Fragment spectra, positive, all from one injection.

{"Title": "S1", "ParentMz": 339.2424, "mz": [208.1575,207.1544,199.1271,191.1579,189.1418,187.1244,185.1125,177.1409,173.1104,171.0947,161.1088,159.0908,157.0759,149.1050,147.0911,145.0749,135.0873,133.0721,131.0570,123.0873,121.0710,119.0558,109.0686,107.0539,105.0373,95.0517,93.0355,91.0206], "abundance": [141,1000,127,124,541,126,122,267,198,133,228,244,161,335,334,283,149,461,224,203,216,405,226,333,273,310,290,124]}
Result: By mass alone: 157.0759 C10H9N2+. No formula scored well. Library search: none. Retention 3.4 min.

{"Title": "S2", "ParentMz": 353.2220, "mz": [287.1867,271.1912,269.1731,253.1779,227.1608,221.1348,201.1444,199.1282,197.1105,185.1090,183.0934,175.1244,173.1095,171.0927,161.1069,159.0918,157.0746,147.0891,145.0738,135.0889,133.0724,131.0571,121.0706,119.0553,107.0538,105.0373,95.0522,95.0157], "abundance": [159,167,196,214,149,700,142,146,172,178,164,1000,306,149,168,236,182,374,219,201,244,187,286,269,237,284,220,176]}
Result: By mass alone: 161.1069 C10H13N2+, 159.0918 C10H11N2+. Often a marker: 159.0918 (tryptophan immonium); isomers are possible. No formula scored well. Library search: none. Retention 3.5 min.

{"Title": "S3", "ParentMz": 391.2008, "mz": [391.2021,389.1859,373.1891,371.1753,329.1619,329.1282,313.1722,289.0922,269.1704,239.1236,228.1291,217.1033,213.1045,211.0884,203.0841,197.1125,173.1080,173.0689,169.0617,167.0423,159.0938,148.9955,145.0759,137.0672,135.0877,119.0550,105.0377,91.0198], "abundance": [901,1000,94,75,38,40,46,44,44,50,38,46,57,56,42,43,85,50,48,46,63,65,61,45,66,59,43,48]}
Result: Ion formula probably C24H27N2O3+. A better scan would help confirm this. Retention 3.5 min.

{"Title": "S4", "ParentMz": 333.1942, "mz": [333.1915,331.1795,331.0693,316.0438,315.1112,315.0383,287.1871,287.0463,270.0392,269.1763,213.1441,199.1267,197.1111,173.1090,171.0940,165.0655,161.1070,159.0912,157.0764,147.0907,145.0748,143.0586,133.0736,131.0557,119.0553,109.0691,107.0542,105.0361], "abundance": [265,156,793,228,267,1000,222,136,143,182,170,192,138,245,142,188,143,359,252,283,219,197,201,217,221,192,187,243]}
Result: Neutral losses: CH2O2 to 287.1871. By mass alone: 161.1070 C10H13N2+, 159.0912 C10H11N2+, 157.0764 C10H9N2+. Often a marker: 159.0912 (tryptophan immonium); isomers are possible. No formula scored well. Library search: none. Retention 3.8 min.

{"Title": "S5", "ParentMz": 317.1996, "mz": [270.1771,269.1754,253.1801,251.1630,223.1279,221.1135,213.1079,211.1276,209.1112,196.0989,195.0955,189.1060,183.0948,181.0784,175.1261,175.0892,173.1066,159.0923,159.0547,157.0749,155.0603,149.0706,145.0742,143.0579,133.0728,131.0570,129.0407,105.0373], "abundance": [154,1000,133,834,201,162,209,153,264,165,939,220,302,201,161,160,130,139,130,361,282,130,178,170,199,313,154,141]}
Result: No formula scored well. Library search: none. Retention 4.0 min.

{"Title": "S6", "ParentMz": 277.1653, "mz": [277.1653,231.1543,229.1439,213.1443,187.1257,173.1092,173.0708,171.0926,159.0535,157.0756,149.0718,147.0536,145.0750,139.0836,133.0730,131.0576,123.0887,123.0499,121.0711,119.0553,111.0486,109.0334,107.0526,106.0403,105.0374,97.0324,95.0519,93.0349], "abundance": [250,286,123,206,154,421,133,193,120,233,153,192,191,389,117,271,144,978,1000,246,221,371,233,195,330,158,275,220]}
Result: By mass alone: 157.0756 C10H9N2+, 106.0403 C5H4N3+. No formula scored well. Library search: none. Retention 4.0 min.

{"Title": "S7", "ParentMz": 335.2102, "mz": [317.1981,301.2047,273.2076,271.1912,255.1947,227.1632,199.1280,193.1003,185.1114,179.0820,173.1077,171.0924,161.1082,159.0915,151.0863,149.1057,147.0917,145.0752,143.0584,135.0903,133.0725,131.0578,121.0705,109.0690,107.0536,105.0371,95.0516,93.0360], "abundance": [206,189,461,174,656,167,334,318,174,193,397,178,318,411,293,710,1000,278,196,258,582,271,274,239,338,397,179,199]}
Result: Neutral losses: H2O to 317.1981. By mass alone: 173.1077 C11H13N2+, 159.0915 C10H11N2+, 151.0863 C8H11N2O+, 147.0917 C9H11N2+. Often a marker: 159.0915 (tryptophan immonium); isomers are possible. No formula scored well. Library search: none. Retention 4.2 min.

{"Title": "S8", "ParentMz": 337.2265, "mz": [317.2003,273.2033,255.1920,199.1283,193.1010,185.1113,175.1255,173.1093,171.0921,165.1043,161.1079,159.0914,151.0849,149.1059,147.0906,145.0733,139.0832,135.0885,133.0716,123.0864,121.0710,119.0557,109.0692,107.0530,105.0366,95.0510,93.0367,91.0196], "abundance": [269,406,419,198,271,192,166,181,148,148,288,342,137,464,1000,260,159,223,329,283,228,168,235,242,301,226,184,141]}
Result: By mass alone: 171.0921 C11H11N2+, 159.0914 C10H11N2+. Often a marker: 159.0914 (tryptophan immonium); isomers are possible. No formula scored well. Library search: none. Retention 4.2 min.

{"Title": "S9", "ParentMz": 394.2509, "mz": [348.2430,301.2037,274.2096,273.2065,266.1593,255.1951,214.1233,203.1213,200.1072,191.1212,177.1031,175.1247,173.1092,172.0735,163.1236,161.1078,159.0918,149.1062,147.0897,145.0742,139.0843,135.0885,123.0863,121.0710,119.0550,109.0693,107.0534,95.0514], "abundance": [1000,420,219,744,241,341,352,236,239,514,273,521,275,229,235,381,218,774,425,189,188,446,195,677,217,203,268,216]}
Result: By mass alone: 161.1078 C10H13N2+, 159.0918 C10H11N2+. Often a marker: 159.0918 (tryptophan immonium); isomers are possible. No formula scored well. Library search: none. Retention 4.2 min.

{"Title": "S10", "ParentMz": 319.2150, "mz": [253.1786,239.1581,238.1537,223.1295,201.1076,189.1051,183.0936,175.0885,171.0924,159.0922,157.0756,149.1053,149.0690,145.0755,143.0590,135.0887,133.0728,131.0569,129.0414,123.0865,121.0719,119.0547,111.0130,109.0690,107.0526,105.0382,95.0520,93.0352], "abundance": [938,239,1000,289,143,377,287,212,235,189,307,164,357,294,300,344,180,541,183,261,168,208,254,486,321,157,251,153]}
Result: By mass alone: 157.0756 C10H9N2+. No formula scored well. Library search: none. Retention 4.4 min.

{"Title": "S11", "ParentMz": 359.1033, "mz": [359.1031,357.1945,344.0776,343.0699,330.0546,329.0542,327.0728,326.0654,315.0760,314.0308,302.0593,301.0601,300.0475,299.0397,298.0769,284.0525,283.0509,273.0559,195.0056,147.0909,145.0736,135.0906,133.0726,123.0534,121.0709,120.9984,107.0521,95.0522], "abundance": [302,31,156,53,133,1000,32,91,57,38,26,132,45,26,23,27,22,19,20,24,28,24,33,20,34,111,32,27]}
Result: Probably not a sample metabolite as such: iron adduct ion, FeC14H25NO6+. Confidence 0.82. Retention 4.7 min.

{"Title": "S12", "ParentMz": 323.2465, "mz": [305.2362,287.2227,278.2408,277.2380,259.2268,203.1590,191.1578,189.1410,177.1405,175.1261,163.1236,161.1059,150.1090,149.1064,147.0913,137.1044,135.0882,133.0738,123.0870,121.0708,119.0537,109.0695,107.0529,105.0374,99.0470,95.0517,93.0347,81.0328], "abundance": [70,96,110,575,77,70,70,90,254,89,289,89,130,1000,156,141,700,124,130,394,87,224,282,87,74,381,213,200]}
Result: By mass alone: 147.0913 C9H11N2+. No formula scored well. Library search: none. Retention 4.8 min.

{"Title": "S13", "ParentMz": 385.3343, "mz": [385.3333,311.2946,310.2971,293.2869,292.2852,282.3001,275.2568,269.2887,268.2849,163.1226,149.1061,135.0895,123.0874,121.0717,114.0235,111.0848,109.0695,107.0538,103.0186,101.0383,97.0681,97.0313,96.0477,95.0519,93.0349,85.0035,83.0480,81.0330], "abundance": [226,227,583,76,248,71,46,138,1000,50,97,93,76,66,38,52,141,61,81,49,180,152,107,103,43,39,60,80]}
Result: By mass alone: 163.1226 C10H15N2+, 81.0330 C5H5O+. No formula scored well. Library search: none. Retention 5.5 min.

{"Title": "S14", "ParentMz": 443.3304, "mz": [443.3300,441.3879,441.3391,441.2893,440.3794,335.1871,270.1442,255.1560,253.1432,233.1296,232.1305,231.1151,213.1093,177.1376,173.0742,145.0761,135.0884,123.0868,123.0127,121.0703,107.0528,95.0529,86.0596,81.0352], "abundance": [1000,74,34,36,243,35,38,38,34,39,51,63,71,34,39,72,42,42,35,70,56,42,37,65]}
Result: By mass alone: 145.0761 C9H9N2+, 86.0596 C4H8NO+. No formula scored well. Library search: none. Retention 5.8 min.

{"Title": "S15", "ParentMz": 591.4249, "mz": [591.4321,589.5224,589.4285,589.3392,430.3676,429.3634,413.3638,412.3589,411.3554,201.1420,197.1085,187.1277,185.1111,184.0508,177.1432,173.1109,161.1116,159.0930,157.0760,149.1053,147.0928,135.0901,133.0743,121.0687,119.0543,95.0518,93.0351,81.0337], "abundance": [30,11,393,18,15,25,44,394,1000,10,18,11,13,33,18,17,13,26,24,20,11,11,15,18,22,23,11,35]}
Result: Ion formula probably C35H59O7+. A better scan would help confirm this. Some main peaks are unassigned, so the spectrum may be mixed. Retention 6.0 min.

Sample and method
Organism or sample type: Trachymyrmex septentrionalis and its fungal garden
MS platform: impact HD
Study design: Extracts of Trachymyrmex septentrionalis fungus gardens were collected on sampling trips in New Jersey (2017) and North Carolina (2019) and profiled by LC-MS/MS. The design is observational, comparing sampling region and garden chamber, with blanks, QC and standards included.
Extract: dichloromethane:methanol 2:1
Material: fungus garden
Latitude and longitude as deposited: 39.78 N, 74.63 W
Dataset: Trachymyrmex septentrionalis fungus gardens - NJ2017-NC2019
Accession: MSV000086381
